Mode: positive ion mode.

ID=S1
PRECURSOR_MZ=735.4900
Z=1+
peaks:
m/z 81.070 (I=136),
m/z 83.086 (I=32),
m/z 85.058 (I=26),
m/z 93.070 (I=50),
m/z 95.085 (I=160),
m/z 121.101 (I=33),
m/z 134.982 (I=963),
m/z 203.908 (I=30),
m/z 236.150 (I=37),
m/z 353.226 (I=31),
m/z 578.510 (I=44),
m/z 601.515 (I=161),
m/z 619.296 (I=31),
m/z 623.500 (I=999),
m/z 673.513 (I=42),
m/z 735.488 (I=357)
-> Low-mass fragments fit 95.085 C7H11+, 93.070 C7H9+, 81.070 C6H9+. Formula: undetermined. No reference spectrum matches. Observed at 6.0 min.

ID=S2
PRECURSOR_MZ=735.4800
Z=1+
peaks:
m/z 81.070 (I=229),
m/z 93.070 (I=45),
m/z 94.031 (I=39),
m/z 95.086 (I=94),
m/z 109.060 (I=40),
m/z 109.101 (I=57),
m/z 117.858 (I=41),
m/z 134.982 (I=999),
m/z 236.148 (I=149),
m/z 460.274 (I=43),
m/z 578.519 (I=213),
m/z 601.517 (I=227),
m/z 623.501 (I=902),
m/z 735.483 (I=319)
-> Low-mass fragments fit 109.101 C8H13+, 95.086 C7H11+, 81.070 C6H9+. Formula: undetermined. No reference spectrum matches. Observed at 5.9 min.

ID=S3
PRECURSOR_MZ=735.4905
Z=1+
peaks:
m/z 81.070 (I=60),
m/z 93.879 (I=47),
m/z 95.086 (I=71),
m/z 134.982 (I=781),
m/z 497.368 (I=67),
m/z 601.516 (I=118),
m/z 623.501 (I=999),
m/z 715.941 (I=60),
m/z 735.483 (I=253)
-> Ion formula probably C40H73NaO8P+. Another ion of the same compound would help confirm this. Estimated probability 0.67. Observed at 6.1 min.
Peaks: 601.516 = C37H70NaO4+ | 134.982 = CH5NaO4P+ | 95.086 = C7H11+ | 81.070 = C6H9+

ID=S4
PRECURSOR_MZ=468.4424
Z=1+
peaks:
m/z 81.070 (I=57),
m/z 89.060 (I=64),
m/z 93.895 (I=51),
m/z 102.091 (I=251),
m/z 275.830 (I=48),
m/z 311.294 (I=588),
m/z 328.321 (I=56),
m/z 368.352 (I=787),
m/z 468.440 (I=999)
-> [M+H]+ of C29H57NO3; probably CCCCCCCCCCCCCCCCCC(=O)OCCN1C(C)(C)CC(O)CC1(C)C or a near isomer. Estimated probability 0.70. Observed at 6.0 min.
Possible structures for C29H57NO3 [M+H]+ (probability): CCCCCCCCCCCCCCCCCC(=O)OCCN1C(C)(C)CC(O)CC1(C)C, p=70% | not listed, p=30%
Peaks: 468.440 = precursor | 368.352 = C23H46NO2+ | 328.321 = C20H42NO2+ | 311.294 = C20H39O2+ | 102.091 = C5H12NO+ | 81.070 = C6H9+

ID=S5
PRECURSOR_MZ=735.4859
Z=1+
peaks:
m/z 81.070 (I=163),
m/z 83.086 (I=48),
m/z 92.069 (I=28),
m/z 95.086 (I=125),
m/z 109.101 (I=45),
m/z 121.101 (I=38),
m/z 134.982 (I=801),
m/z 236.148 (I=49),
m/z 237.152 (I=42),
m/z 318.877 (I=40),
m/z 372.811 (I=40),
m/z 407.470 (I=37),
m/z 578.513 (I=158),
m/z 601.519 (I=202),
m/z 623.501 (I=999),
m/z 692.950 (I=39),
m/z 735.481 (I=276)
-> Low-mass fragments fit 95.086 C7H11+, 81.070 C6H9+. Formula: undetermined. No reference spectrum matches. Observed at 5.8 min.

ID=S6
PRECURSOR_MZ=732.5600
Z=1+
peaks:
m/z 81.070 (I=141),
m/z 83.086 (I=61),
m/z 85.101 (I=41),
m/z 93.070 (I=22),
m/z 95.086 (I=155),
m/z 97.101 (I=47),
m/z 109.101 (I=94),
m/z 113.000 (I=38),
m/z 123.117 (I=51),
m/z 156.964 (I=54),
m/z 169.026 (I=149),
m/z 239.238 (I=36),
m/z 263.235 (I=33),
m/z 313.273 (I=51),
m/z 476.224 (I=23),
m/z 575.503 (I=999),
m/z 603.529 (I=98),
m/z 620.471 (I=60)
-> Low-mass fragments fit 123.117 C9H15+, 109.101 C8H13+, 95.086 C7H11+, 83.086 C6H11+, 81.070 C6H9+. Formula: undetermined. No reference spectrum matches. Observed at 6.0 min.

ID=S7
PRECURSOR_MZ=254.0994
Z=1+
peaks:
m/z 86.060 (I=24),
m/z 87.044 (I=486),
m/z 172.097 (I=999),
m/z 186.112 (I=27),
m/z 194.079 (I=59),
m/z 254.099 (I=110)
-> [M+Na]+ of C10H17NO5; best candidate, uncertain: 2-[acetyl(2-acetyloxyethyl)amino]ethyl acetate, CC(=O)OCCN(CCOC(C)=O)C(C)=O. Likely class: Carboxylic acids and derivatives. Estimated probability 0.65. Observed at 5.9 min.
Possible structures for C10H17NO5 [M+Na]+ (probability): 2-[acetyl(2-acetyloxyethyl)amino]ethyl acetate, CC(=O)OCCN(CCOC(C)=O)C(C)=O, p=65% | not listed, p=35%
Peaks: 254.099 = precursor | 194.079 = C8H13NNaO3+ (C2H4O2 lost) | 172.097 = C8H14NO3+ (C2H3NaO2 lost) | 87.044 = C4H7O2+

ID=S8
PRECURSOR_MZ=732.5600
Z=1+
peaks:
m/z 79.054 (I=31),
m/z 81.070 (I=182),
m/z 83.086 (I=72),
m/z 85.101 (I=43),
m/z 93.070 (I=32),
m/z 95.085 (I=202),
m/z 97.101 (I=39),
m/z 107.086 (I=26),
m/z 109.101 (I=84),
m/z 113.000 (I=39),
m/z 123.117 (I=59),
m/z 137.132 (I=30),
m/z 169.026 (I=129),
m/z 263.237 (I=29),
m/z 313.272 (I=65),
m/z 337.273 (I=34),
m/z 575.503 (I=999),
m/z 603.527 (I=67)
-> Low-mass fragments fit 123.117 C9H15+, 109.101 C8H13+, 95.085 C7H11+, 83.086 C6H11+, 81.070 C6H9+. Formula: undetermined. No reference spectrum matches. Observed at 5.8 min.

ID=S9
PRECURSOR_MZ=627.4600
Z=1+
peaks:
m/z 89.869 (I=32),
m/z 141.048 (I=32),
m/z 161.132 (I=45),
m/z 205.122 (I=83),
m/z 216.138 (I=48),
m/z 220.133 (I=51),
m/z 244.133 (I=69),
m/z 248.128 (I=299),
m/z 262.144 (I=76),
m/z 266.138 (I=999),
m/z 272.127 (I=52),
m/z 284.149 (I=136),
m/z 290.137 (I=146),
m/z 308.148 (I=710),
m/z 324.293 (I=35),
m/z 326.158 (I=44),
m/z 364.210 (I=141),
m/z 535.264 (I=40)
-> Ion formula probably C37H64NaO6+. Another ion of the same compound would help confirm this. Some main peaks are unassigned, so the spectrum may be mixed. Observed at 5.8 min.

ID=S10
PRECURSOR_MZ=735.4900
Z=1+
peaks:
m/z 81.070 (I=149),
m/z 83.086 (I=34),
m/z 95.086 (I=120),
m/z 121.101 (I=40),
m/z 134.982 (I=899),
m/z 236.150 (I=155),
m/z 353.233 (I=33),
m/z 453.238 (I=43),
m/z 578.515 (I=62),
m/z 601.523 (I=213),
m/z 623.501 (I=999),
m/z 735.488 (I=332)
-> Ion formula probably C40H73NaO8P+. Another ion of the same compound would help confirm this. Observed at 5.8 min.

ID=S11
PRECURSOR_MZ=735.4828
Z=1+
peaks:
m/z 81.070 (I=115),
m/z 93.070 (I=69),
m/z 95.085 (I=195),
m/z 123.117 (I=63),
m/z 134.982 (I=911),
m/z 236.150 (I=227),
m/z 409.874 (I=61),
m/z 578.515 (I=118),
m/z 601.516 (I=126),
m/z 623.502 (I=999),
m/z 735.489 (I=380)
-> Ion formula probably C40H71NaO8P+. What was isolated is the M+2 isotope of that ion. Estimated probability 0.58. Observed at 5.9 min.

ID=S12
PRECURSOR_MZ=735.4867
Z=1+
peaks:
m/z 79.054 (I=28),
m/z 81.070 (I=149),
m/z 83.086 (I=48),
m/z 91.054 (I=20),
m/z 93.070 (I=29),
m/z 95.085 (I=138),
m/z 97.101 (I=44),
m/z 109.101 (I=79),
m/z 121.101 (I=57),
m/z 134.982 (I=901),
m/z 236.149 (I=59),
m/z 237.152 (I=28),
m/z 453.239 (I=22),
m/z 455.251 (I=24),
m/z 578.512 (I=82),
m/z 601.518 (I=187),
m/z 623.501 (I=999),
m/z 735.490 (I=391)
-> Low-mass fragments fit 121.101 C9H13+, 109.101 C8H13+, 95.085 C7H11+, 81.070 C6H9+. Formula: undetermined. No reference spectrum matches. Observed at 5.8 min.

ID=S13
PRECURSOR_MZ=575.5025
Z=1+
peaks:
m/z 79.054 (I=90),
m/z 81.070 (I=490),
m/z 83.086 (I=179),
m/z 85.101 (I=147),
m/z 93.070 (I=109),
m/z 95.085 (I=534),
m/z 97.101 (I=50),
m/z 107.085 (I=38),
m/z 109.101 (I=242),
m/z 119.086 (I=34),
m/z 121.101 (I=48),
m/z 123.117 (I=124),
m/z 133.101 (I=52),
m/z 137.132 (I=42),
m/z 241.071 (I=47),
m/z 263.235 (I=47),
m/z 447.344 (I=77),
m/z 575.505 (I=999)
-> Ion formula probably C37H67O4+. This spectrum alone may not be enough to confirm it. Estimated probability 0.71. Observed at 6.0 min.
Peaks: 575.505 = precursor | 137.132 = C10H17+ | 133.101 = C10H13+ | 123.117 = C9H15+ | 121.101 = C9H13+ | 119.086 = C9H11+ | 109.101 = C8H13+ | 107.085 = C8H11+ | 97.101 = C7H13+ | 95.085 = C7H11+ | 93.070 = C7H9+ | 85.101 = C6H13+ | 83.086 = C6H11+ | 81.070 = C6H9+ | 79.054 = C6H7+

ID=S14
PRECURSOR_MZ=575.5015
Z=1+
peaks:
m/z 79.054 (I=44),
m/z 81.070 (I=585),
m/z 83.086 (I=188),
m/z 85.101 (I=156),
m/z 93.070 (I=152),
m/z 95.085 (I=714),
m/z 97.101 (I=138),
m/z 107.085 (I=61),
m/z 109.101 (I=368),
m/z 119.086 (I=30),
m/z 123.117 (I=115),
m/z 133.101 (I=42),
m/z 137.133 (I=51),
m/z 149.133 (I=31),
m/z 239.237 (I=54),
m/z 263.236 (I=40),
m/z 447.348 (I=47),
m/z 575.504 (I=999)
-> Ranked ion formulas (unconfirmed): C37H67O4+ (score 0.63, explains 95%). Under C37H67O4+: peaks explained: 447.348 C28H47O4+, 263.236 C18H31O+, 239.237 C16H31O+, 149.133 C11H17+, 137.133 C10H17+, 133.101 C10H13+, 123.117 C9H15+, 119.086 C9H11+, 109.101 C8H13+, 107.085 C8H11+, 97.101 C7H13+, 95.085 C7H11+, 93.070 C7H9+, 85.101 C6H13+, 83.086 C6H11+, 81.070 C6H9+, 79.054 C6H7+. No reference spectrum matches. Observed at 6.1 min.

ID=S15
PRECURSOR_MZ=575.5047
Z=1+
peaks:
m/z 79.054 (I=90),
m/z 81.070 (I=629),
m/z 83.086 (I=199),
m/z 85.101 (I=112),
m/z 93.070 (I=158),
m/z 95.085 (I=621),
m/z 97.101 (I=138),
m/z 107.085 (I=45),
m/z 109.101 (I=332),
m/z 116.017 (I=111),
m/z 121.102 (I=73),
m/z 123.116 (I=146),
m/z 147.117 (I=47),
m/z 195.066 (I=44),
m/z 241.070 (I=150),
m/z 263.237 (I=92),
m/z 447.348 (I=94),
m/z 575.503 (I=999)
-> Ion formula probably C37H67O4+. This spectrum alone may not be enough to confirm it. Estimated probability 0.70. Observed at 5.8 min.
Peaks: 575.503 = precursor | 447.348 = C28H47O4+ | 263.237 = C18H31O+ | 195.066 = C10H11O4+ | 147.117 = C11H15+ | 123.116 = C9H15+ | 121.102 = C9H13+ | 109.101 = C8H13+ | 107.085 = C8H11+ | 97.101 = C7H13+ | 95.085 = C7H11+ | 93.070 = C7H9+ | 85.101 = C6H13+ | 83.086 = C6H11+ | 81.070 = C6H9+ | 79.054 = C6H7+

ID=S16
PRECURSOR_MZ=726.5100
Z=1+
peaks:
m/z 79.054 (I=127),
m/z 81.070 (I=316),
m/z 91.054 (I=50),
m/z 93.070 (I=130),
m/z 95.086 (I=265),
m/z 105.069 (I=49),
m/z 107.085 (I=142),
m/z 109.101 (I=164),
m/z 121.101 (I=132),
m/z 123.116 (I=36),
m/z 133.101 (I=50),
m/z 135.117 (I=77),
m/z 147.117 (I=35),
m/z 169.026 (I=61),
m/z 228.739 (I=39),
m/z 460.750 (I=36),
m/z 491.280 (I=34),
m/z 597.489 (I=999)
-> Tentatively CCC=CCC=CCC=CCCCCCCCC(=O)OC(COC(=O)CCCCCCCC=CCC=CCCCCC)COP(=O)(O)OC or a related isomer (C40H69O8P, [M+NH4]+). Likely class: Glycerophospholipids. Estimated probability 0.65. Observed at 6.0 min.
Possible structures for C40H69O8P [M+NH4]+ (probability): CCC=CCC=CCC=CCCCCCCCC(=O)OC(COC(=O)CCCCCCCC=CCC=CCCCCC)COP(=O)(O)OC, p=65% | CCC=CCC=CCC=CCCCCCCCCCC(=O)OC(COC(=O)CCCCCCCC=CCC=CCCC)COP(=O)(O)OC, p=4% | not listed, p=31%
Peaks: 597.489 = C39H65O4+ | 169.026 = C4H10O5P+ | 135.117 = C10H15+ | 133.101 = C10H13+ | 121.101 = C9H13+ | 109.101 = C8H13+ | 107.085 = C8H11+ | 105.069 = C8H9+ | 95.086 = C7H11+ | 93.070 = C7H9+ | 91.054 = C7H7+ | 81.070 = C6H9+ | 79.054 = C6H7+

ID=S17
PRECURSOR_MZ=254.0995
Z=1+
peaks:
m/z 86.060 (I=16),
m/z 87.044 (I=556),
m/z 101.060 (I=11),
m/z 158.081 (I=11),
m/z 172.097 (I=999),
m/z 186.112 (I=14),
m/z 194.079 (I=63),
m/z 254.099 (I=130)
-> [M+Na]+ of C10H17NO5; best candidate, uncertain: 2-[acetyl(2-acetyloxyethyl)amino]ethyl acetate, CC(=O)OCCN(CCOC(C)=O)C(C)=O. Likely class: Carboxylic acids and derivatives. Estimated probability 0.65. Observed at 6.0 min.
Possible structures for C10H17NO5 [M+Na]+ (probability): 2-[acetyl(2-acetyloxyethyl)amino]ethyl acetate, CC(=O)OCCN(CCOC(C)=O)C(C)=O, p=65% | not listed, p=35%
Peaks: 254.099 = precursor | 194.079 = C8H13NNaO3+ (C2H4O2 lost) | 172.097 = C8H14NO3+ (C2H3NaO2 lost) | 87.044 = C4H7O2+

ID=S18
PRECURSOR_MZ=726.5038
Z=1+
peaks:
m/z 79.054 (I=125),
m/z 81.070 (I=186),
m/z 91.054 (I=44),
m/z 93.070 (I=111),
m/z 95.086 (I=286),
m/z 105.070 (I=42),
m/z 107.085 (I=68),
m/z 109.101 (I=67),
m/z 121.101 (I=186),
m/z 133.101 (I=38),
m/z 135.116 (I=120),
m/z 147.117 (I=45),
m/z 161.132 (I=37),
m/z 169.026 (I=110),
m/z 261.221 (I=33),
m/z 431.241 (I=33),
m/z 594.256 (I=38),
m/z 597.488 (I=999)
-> Tentatively CCC=CCC=CCC=CCCCCCCCC(=O)OC(COC(=O)CCCCCCCC=CCC=CCCCCC)COP(=O)(O)OC or a related isomer (C40H69O8P, [M+NH4]+). Likely class: Glycerophospholipids. Estimated probability 0.65. Observed at 6.0 min.
Possible structures for C40H69O8P [M+NH4]+ (probability): CCC=CCC=CCC=CCCCCCCCC(=O)OC(COC(=O)CCCCCCCC=CCC=CCCCCC)COP(=O)(O)OC, p=65% | CCC=CCC=CCC=CCCCCCCCCCC(=O)OC(COC(=O)CCCCCCCC=CCC=CCCC)COP(=O)(O)OC, p=4% | not listed, p=31%
Peaks: 597.488 = C39H65O4+ | 169.026 = C4H10O5P+ | 147.117 = C11H15+ | 135.116 = C10H15+ | 121.101 = C9H13+ | 109.101 = C8H13+ | 107.085 = C8H11+ | 105.070 = C8H9+ | 95.086 = C7H11+ | 93.070 = C7H9+ | 91.054 = C7H7+ | 81.070 = C6H9+ | 79.054 = C6H7+

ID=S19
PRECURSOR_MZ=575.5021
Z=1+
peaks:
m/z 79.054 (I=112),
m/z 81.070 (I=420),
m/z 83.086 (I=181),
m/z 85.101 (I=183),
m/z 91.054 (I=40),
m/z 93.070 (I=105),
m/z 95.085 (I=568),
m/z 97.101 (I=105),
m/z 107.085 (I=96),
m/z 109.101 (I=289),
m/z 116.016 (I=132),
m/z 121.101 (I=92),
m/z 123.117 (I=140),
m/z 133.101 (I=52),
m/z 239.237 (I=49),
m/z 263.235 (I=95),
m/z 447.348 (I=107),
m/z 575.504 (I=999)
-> Ion formula probably C37H67O4+. This spectrum alone may not be enough to confirm it. Estimated probability 0.65. Observed at 5.9 min.
Peaks: 575.504 = precursor | 447.348 = C28H47O4+ | 239.237 = C16H31O+ | 133.101 = C10H13+ | 123.117 = C9H15+ | 121.101 = C9H13+ | 109.101 = C8H13+ | 107.085 = C8H11+ | 97.101 = C7H13+ | 95.085 = C7H11+ | 93.070 = C7H9+ | 91.054 = C7H7+ | 85.101 = C6H13+ | 83.086 = C6H11+ | 81.070 = C6H9+ | 79.054 = C6H7+

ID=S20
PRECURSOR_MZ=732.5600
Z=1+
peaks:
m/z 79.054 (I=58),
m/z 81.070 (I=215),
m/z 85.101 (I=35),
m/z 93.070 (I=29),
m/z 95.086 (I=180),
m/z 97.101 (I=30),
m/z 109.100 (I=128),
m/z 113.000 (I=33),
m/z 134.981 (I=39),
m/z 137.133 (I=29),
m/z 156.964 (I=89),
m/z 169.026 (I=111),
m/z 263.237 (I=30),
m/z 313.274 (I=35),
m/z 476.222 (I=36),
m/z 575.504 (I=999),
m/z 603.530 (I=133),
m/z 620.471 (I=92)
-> Low-mass fragments fit 109.100 C8H13+, 95.086 C7H11+, 81.070 C6H9+, 79.054 C6H7+. Formula: undetermined. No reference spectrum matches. Observed at 6.1 min.

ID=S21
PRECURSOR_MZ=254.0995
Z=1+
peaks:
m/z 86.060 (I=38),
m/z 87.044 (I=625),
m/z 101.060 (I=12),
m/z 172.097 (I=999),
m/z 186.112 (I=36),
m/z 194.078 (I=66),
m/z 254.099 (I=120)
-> [M+Na]+ of C10H17NO5; best candidate, uncertain: 2-[acetyl(2-acetyloxyethyl)amino]ethyl acetate, CC(=O)OCCN(CCOC(C)=O)C(C)=O. Likely class: Carboxylic acids and derivatives. Estimated probability 0.65. Observed at 6.1 min.
Possible structures for C10H17NO5 [M+Na]+ (probability): 2-[acetyl(2-acetyloxyethyl)amino]ethyl acetate, CC(=O)OCCN(CCOC(C)=O)C(C)=O, p=65% | not listed, p=35%
Peaks: 254.099 = precursor | 194.078 = C8H13NNaO3+ (C2H4O2 lost) | 172.097 = C8H14NO3+ (C2H3NaO2 lost) | 87.044 = C4H7O2+

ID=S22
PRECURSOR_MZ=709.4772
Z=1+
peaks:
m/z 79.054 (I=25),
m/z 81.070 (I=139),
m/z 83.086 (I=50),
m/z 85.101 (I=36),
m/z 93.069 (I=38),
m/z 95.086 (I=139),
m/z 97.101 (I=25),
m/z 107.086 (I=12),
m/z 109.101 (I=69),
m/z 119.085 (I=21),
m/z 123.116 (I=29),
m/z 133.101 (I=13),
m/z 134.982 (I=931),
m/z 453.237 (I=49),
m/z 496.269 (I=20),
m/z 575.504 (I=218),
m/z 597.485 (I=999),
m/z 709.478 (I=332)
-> C38H71NaO8P+; most likely C38H71O8P as [M+Na]+. No structure assigned. Likely class: Glycerophospholipids. Estimated probability 0.99. Observed at 5.9 min.
Possible structures for C38H71O8P [M+Na]+ (probability): CCCCCC=CCC=CCCCCCCCC(=O)OC(COC(=O)CCCCCCCCCCCCCCC)COP(=O)(O)OC, p=30% | CCCCCC=CCC=CCCCCCCCC(=O)OCC(COP(=O)(O)OC)OC(=O)CCCCCCCCCCCCCCC (in silico), p=5% | CCCCCCC=CCC=CCCCCCCCC(=O)OC(COC(=O)CCCCCCCCCCCCCC)COP(=O)(O)OC, p=4% | CCCCCC=CCC=CCCCCCCCCCC(=O)OC(COC(=O)CCCCCCCCCCCCC)COP(=O)(O)OC, p=3% | not listed, p=58%
Peaks: 709.478 = precursor | 575.504 = C37H67O4+ | 453.237 = C22H39NaO6P+ | 134.982 = CH5NaO4P+ | 109.101 = C8H13+ | 95.086 = C7H11+ | 83.086 = C6H11+ | 81.070 = C6H9+

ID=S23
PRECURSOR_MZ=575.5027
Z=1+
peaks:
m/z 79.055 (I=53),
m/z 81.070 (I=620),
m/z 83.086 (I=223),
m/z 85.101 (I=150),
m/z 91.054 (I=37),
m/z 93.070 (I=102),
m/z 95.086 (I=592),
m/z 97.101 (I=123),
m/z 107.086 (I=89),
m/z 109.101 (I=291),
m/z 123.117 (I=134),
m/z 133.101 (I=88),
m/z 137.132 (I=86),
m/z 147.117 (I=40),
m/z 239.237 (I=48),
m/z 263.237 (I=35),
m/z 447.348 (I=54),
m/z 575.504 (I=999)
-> Ion formula probably C37H67O4+. This spectrum alone may not be enough to confirm it. Estimated probability 0.73. Observed at 5.8 min.
Peaks: 575.504 = precursor | 447.348 = C28H47O4+ | 263.237 = C18H31O+ | 239.237 = C16H31O+ | 147.117 = C11H15+ | 137.132 = C10H17+ | 133.101 = C10H13+ | 123.117 = C9H15+ | 109.101 = C8H13+ | 107.086 = C8H11+ | 97.101 = C7H13+ | 95.086 = C7H11+ | 93.070 = C7H9+ | 91.054 = C7H7+ | 85.101 = C6H13+ | 83.086 = C6H11+ | 81.070 = C6H9+ | 79.055 = C6H7+

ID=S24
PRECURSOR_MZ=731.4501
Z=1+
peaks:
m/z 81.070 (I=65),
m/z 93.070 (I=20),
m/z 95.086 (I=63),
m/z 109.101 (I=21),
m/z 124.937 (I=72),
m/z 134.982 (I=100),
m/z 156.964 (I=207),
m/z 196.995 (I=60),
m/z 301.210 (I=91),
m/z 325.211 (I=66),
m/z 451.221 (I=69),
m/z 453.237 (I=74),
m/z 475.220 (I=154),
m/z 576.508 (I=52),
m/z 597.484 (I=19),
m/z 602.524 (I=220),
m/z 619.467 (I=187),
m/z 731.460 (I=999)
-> Low-mass fragments fit 109.101 C8H13+, 95.086 C7H11+, 93.070 C7H9+, 81.070 C6H9+. Formula: undetermined. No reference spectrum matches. Observed at 6.1 min.

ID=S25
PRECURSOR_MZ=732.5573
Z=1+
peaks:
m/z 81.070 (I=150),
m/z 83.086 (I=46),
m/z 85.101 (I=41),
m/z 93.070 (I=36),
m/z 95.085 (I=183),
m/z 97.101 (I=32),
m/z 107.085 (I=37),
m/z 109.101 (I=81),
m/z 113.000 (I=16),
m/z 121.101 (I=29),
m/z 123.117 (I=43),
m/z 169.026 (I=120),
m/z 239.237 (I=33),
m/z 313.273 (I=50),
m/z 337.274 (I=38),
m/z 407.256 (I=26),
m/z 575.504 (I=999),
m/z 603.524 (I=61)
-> C40H79NO8P+; most likely C40H75O8P as [M+NH4]+. No structure assigned. Likely class: Glycerophospholipids. Estimated probability 0.97. Observed at 5.9 min.
Possible structures for C40H75O8P [M+NH4]+ (probability): CCCCCC=CCC=CCCCCCCCC(=O)OC(COC(=O)CCCCCCCCCCCCCCC)COP(=O)(O)OCCC, p=30% | CCCCCC=CCC=CCCCCCCCCCC(=O)OC(COC(=O)CCCCCCCCCCCCCCC)COP(=O)(O)OC, p=15% | CCCCCCCCC=CCCCCCCCC(=O)OCC(COP(=O)(O)OC)OC(=O)CCCCCCCC=CCCCCCCCC, p=12% | not listed, p=43%
Peaks: 575.504 = C37H67O4+ | 313.273 = C19H37O3+ | 169.026 = C4H10O5P+ | 123.117 = C9H15+ | 109.101 = C8H13+ | 95.085 = C7H11+ | 85.101 = C6H13+ | 83.086 = C6H11+ | 81.070 = C6H9+

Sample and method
Sample origin: Zea mays, Bacillus subtilis
Mass spectrometer: Q-Exactive
Preparation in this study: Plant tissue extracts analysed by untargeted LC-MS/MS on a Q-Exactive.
Sample: time: time point T3; material: root
Project: Corn Time Laps II
